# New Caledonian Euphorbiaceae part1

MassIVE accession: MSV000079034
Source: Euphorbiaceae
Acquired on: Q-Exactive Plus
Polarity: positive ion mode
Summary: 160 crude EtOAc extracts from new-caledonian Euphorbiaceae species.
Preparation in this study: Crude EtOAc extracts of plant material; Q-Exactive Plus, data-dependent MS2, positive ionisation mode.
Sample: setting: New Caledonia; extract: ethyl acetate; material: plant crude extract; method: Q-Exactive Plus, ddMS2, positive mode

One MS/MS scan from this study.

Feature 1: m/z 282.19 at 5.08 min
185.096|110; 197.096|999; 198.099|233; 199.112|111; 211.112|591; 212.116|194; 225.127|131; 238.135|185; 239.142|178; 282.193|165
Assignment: No annotation.
